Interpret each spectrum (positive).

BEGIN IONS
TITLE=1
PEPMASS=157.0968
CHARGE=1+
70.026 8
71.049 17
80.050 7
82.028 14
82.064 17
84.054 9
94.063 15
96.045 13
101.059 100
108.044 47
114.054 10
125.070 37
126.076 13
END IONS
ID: Likely formula C7H12N2O2 ([M+H]+, ion C7H13N2O2+). Estimated probability 0.88. It comes off at 1.9 min.
Peaks:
- 71.049: C4H7O+ loss of C3H6N2O
- 82.028: C4H4NO+ loss of C3H9NO
- 82.064: C5H8N+ loss of C2H5NO2
- 96.045: C5H6NO+ loss of C2H7NO
- 101.059: C5H9O2+ loss of C2H4N2
- 108.044: C6H6NO+ loss of CH7NO
- 125.070: C6H9N2O+ loss of CH4O

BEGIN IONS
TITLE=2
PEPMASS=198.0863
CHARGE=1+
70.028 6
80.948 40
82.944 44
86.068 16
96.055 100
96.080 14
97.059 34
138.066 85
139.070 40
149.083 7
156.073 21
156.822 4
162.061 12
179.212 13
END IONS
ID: Ion formula C8H12N3O3+; adduct and structure open. A better scan would help confirm this. It comes off at 1.9 min.

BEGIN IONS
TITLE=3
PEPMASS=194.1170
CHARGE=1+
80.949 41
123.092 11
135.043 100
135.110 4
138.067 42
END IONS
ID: Ion formula C11H16NO2+; adduct and structure open. It comes off at 1.9 min.

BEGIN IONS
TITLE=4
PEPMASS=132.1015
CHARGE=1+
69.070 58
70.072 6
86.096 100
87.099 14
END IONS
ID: Tentatively Isoleucine, CCC(C)C(N)C(=O)O or a related isomer (C6H13NO2, [M+H]+). Estimated probability 0.56. It comes off at 2.0 min.
Peaks:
- 69.070: C5H9+ loss of CH5NO2
- 86.096: C5H12N+ loss of CH2O2
Structure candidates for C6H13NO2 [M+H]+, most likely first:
- Isoleucine, CCC(C)C(N)C(=O)O: 0.56
- Leucine, CC(C)CC(N)C(=O)O: 0.07
- none of these: 0.37

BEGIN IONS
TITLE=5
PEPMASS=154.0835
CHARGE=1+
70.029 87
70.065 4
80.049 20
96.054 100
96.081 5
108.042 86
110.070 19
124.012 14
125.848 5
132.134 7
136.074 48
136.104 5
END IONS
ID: Likely formula C6H13NO2 ([M+Na]+, ion C6H13NNaO2+). Estimated probability 0.71. It comes off at 2.0 min.
Peaks:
- 70.029: C3H4NO+ loss of C3H9NaO
- 70.065: C4H8N+ loss of C2H5NaO2
- 80.049: C5H6N+ loss of CH7NaO2
- 96.081: C6H10N+ loss of H3NaO2
- 108.042: C4H7NNaO+ loss of C2H6O
- 136.074: C6H11NNaO+ loss of H2O
Structure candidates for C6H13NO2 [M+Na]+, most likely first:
- 4-(2-Hydroxyethyl)morpholine, OCCN1CCOCC1: 0.44
- N-Methylvaline, CNC(C(=O)O)C(C)C: 0.04
- none of these: 0.52

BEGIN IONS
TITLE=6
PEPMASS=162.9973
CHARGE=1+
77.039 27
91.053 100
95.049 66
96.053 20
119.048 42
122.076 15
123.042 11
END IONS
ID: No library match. No confident formula. It comes off at 2.0 min.

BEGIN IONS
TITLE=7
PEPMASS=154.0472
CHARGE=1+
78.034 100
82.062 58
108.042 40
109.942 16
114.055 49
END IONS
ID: Best ion formula, uncertain: C5H9NNaO3+. Estimated probability 0.61. It comes off at 2.0 min.
Peaks:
- 78.034: C5H4N+ loss of H5NaO3
- 82.062: C3H9NNa+ loss of C2O3
- 108.042: C4H7NNaO+ loss of CH2O2
- 114.055: C5H8NO2+ loss of HNaO
Structure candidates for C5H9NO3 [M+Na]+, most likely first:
- glutaramic acid, NC(=O)CCCC(=O)O: 0.10
- N-Acetyl-beta-alanine, CC(=O)NCCC(=O)O: 0.04
- none of these: 0.86

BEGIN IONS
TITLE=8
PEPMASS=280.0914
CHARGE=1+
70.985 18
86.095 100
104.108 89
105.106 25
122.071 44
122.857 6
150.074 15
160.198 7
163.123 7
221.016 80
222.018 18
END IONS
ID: Ion formula C8H20NNaO6P+; adduct and structure open. A better scan would help confirm this. It comes off at 2.0 min.

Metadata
Species: Homo sapiens
Instrument: 6540 Q-TOF LC/MS
Study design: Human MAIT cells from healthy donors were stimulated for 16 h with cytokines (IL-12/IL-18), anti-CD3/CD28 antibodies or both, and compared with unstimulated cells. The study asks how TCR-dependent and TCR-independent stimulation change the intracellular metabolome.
Sample: treatment: IL-12/IL-18 plus anti-CD3/CD28; material: MAIT cells (CD161+ TCR Va7.2+), intracellular extract; time: 16 h
Dataset: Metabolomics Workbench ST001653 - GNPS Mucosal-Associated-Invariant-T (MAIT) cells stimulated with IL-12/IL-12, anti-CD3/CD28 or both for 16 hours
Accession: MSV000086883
